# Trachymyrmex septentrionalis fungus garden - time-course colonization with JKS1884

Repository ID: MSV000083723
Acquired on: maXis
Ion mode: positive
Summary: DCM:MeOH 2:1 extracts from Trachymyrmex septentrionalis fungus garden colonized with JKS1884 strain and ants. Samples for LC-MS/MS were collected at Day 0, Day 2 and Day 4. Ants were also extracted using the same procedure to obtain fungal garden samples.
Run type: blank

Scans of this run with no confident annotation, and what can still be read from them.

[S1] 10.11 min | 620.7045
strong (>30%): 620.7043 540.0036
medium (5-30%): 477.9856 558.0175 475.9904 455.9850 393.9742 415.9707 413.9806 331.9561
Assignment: Reads as inorganic or metal-containing ion.

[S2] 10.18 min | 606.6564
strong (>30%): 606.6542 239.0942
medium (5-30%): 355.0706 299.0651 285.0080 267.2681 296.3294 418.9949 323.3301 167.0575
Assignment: Reads as siloxane background ion.

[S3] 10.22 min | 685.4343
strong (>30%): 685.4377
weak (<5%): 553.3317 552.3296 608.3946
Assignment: Best ion formula, uncertain: C42H63NaO4P+. This ion alone may not settle the call.

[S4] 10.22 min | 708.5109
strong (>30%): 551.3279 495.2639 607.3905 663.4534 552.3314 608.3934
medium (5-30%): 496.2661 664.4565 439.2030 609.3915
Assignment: Candidate ion formulas, none certain: C37H75NO9P+ 0.13.

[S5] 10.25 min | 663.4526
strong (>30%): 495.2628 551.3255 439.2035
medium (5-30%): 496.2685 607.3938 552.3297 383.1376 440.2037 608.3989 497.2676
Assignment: Best ion formula, uncertain: C42H64O4P+. This ion alone may not settle the call.

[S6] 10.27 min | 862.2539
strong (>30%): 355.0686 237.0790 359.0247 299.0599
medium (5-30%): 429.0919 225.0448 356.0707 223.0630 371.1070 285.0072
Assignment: Reads as siloxane background ion.

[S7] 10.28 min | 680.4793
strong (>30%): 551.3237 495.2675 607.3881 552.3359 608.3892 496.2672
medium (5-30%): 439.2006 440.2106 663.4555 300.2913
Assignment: Best ion formula, uncertain: C42H67NO4P+.

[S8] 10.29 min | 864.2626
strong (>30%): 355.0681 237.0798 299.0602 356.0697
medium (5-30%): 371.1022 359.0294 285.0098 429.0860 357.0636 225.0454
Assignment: Reads as siloxane background ion.

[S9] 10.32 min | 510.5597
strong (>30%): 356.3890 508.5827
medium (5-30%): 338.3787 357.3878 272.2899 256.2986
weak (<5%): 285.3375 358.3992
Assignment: Best ion formula, uncertain: C34H72NO+. This scan alone may not settle the call.
Peak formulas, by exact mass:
- 356.3890 C23H50NO+
- 338.3787 C23H48N+

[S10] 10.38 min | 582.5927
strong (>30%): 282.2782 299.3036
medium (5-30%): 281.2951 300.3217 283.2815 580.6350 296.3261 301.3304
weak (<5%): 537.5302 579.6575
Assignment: Best ion formula, uncertain: C36H76N3O2+. This scan alone may not settle the call.

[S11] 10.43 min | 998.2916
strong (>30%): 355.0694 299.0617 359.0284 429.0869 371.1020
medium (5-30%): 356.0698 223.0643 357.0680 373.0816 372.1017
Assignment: Reads as siloxane background ion.

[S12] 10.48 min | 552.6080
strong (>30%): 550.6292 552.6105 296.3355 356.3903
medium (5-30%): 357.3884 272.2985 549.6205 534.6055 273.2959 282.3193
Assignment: Best ion formula, uncertain: C37H78NO+. Much of the strong signal is not assigned to this ion.

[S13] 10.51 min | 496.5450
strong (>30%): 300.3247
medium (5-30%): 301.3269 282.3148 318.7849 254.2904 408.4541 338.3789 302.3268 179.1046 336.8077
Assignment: The ion is C33H70NO+. This scan alone may not settle the call.

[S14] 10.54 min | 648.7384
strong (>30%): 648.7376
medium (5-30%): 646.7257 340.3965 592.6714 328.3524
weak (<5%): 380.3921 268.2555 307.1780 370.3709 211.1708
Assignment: Best ion formula, uncertain: C45H94N+.

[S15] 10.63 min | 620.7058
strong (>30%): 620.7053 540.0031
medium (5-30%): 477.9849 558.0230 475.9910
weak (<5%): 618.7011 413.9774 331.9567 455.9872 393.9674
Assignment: Reads as inorganic or metal-containing ion.
